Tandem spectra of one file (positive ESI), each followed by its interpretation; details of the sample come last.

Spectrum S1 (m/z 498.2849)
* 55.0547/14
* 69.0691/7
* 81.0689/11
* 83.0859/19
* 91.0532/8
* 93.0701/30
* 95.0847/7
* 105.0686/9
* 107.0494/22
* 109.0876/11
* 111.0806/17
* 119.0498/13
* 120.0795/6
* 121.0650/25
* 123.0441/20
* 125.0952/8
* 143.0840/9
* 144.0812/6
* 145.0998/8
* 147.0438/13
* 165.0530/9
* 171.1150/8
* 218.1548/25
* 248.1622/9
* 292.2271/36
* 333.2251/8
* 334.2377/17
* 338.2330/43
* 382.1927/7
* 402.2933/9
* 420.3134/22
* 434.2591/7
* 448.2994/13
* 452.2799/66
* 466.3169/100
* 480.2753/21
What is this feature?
Composition C29H40NO6+; not identified further. This scan alone may not settle the call. Elutes at 586 s. CE 32.
Peak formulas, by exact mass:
- 480.2753 = C29H38NO5+ loss of H2O
- 452.2799 = C28H38NO4+ loss of CH2O2
- 338.2330 = C19H32NO4+
- 334.2377 = C20H32NO3+
- 292.2271 = C18H30NO2+
- 218.1548 = C14H20NO+
- 147.0438 = C9H7O2+
- 144.0812 = C10H10N+
- 125.0952 = C8H13O+
- 123.0441 = C7H7O2+
- 121.0650 = C8H9O+
- 119.0498 = C8H7O+
- 111.0806 = C7H11O+
- 107.0494 = C7H7O+
- 95.0847 = C7H11+
- 93.0701 = C7H9+
- 83.0859 = C6H11+
- 69.0691 = C5H9+
- 55.0547 = C4H7+

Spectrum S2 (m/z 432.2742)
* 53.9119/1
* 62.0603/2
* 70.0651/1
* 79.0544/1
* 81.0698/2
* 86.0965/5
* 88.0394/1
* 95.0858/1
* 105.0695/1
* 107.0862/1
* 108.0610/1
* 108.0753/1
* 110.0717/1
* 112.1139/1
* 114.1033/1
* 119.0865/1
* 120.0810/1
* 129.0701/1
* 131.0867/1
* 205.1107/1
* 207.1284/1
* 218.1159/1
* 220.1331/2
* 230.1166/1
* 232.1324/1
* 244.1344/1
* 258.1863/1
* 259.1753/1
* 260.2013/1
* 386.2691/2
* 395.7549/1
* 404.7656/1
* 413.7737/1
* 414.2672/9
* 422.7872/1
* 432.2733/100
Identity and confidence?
Ion formula probably C25H38NO5+. Elutes at 586 s. CE 32.
Peak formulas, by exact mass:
- 432.2733 = precursor
- 386.2691 = C24H36NO3+ loss of CH2O2
- 260.2013 = C17H26NO+
- 258.1863 = C17H24NO+
- 244.1344 = C15H18NO2+
- 232.1324 = C14H18NO2+
- 220.1331 = C13H18NO2+
- 129.0701 = C10H9+
- 120.0810 = C8H10N+
- 119.0865 = C9H11+
- 107.0862 = C8H11+
- 105.0695 = C8H9+
- 95.0858 = C7H11+
- 88.0394 = C3H6NO2+
- 86.0965 = C5H12N+
- 81.0698 = C6H9+
- 79.0544 = C6H7+
- 70.0651 = C4H8N+
- 62.0603 = C2H8NO+

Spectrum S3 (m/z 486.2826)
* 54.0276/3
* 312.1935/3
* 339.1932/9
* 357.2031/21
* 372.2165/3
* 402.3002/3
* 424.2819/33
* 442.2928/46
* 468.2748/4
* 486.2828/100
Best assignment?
Ion C26H41NNaO6+, likely [M+Na]+ of C26H41NO6; structure open. Elutes at 587 s. CE 32.
Peak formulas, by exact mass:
- 486.2828 = precursor
- 442.2928 = C25H41NNaO4+ loss of CO2
- 424.2819 = C25H39NNaO3+ loss of CH2O3
- 402.3002 = C25H40NO3+ loss of CHNaO3
- 372.2165 = C22H30NO4+
- 357.2031 = C20H30NaO4+
- 339.1932 = C20H28NaO3+
- 312.1935 = C18H27NNaO2+

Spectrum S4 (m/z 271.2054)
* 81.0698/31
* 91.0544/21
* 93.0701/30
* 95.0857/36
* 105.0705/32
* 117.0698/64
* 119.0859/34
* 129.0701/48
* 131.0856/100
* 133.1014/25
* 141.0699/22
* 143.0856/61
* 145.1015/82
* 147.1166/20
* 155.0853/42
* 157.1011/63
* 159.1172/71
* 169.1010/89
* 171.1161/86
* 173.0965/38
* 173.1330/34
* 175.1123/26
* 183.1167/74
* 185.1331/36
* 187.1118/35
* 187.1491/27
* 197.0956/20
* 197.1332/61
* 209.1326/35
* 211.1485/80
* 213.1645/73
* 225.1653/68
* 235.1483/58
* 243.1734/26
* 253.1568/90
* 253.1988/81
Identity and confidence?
Losses from the precursor: C2H4 to 243.1734. Fragments with one fitting formula: 173.1330 C13H17+, 169.1010 C13H13+, 159.1172 C12H15+, 157.1011 C12H13+, 155.0853 C12H11+, 147.1166 C11H15+, 145.1015 C11H13+, 143.0856 C11H11+, 141.0699 C11H9+, 133.1014 C10H13+, 131.0856 C10H11+, 129.0701 C10H9+, 119.0859 C9H11+, 117.0698 C9H9+, 105.0705 C8H9+, 95.0857 C7H11+, 93.0701 C7H9+, 91.0544 C7H7+, 81.0698 C6H9+. Often a marker: 91.0544 (benzyl or tropylium); isomers are possible. No formula scored well. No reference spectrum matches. Elutes at 587 s. CE 32.

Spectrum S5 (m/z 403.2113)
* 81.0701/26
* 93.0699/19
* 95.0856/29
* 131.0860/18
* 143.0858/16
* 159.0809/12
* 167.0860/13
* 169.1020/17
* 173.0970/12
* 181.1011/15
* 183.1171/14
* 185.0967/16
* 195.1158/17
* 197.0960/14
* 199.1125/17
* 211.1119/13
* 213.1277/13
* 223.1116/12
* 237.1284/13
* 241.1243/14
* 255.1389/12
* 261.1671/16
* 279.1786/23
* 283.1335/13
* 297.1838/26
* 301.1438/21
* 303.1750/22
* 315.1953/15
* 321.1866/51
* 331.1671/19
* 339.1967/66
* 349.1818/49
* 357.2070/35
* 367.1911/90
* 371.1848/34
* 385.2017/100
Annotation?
Losses from the precursor: H2O to 385.2017, 2 H2O to 367.1911, CH2O2 to 357.2070, CH2O2 + H2O to 339.1967. Fragments with one fitting formula: 167.0860 C13H11+, 143.0858 C11H11+, 131.0860 C10H11+, 95.0856 C7H11+, 93.0699 C7H9+, 81.0701 C6H9+. No formula scored well. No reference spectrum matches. Elutes at 586 s. CE 32.

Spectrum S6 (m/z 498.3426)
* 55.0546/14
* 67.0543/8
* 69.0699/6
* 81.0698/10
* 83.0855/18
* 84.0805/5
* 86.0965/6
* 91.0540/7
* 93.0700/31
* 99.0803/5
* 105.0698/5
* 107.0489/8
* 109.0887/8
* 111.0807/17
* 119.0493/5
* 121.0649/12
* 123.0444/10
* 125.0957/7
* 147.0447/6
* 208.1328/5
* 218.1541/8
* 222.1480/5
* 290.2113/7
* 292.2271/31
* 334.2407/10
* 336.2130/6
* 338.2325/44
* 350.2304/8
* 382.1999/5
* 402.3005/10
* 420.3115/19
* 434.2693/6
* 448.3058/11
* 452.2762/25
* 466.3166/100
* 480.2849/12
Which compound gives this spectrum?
Losses from the precursor: CH4O to 466.3166. Ranked ion formulas (unconfirmed): C27H48NO7+ 0.90. The first would be C27H47NO7 as [M+H]+. Assuming C27H48NO7+: assigned ions: 466.3166 C26H44NO6+, 448.3058 C26H42NO5+, 420.3115 C25H42NO4+, 402.3005 C25H40NO3+, 338.2325 C19H32NO4+, 292.2271 C18H30NO2+, 290.2113 C18H28NO2+, 218.1541 C14H20NO+, 208.1328 C12H18NO2+, 147.0447 C9H7O2+, 125.0957 C8H13O+, 123.0444 C7H7O2+, 121.0649 C8H9O+, 119.0493 C8H7O+, 111.0807 C7H11O+, 107.0489 C7H7O+, 105.0698 C8H9+, 99.0803 C6H11O+, 93.0700 C7H9+, 91.0540 C7H7+, 86.0965 C5H12N+, 84.0805 C5H10N+, 83.0855 C6H11+, 81.0698 C6H9+, 69.0699 C5H9+, 67.0543 C5H7+, 55.0546 C4H7+. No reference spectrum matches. The spectrum may be mixed. Elutes at 587 s. CE 32.

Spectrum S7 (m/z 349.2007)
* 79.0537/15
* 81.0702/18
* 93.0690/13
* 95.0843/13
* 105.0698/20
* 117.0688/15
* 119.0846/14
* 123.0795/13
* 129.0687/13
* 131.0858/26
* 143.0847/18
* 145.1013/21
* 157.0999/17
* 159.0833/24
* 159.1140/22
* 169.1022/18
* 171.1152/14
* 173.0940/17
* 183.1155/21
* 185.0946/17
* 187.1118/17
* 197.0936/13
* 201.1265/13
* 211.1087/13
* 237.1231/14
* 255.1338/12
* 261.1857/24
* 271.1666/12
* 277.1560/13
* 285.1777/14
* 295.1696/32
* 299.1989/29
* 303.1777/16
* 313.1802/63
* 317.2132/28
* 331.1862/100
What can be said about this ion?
Composition C20H29O5+; not identified further. Elutes at 587 s. CE 32.

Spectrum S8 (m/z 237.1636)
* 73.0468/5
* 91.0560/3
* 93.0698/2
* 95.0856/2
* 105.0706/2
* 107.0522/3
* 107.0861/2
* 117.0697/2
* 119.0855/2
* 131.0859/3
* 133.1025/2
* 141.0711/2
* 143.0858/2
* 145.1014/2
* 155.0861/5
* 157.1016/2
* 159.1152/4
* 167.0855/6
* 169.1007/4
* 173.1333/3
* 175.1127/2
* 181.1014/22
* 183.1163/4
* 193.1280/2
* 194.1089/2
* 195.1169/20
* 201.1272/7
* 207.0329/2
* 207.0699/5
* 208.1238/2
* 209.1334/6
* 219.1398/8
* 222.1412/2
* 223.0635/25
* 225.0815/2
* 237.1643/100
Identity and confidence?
Composition C18H21+; not identified further. May be an in-source fragment. The spectrum may be mixed. Elutes at 587 s. CE 32.
Peak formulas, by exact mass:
- 237.1643 = precursor
- 209.1334 = C16H17+ loss of C2H4
- 195.1169 = C15H15+ loss of C3H6
- 183.1163 = C14H15+ loss of C4H6
- 181.1014 = C14H13+ loss of C4H8
- 173.1333 = C13H17+ loss of C5H4
- 169.1007 = C13H13+ loss of C5H8
- 167.0855 = C13H11+ loss of C5H10
- 157.1016 = C12H13+ loss of C6H8
- 155.0861 = C12H11+ loss of C6H10
- 145.1014 = C11H13+ loss of C7H8
- 143.0858 = C11H11+ loss of C7H10
- 131.0859 = C10H11+
- 119.0855 = C9H11+
- 117.0697 = C9H9+
- 107.0861 = C8H11+
- 105.0706 = C8H9+
- 95.0856 = C7H11+
- 93.0698 = C7H9+

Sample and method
Species: Homo sapiens
MS platform: Thermo Q Exactive HF-X Orbitrap
Study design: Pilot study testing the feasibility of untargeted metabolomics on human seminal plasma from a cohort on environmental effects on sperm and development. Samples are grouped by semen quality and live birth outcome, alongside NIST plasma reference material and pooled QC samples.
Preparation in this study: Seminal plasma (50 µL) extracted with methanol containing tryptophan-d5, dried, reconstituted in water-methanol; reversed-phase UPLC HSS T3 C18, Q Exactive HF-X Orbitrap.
Birth outcome: Not-live birth
Clinical group: low semen quality
Material: seminal plasma
Run details: seminal quality: LSQ
Title: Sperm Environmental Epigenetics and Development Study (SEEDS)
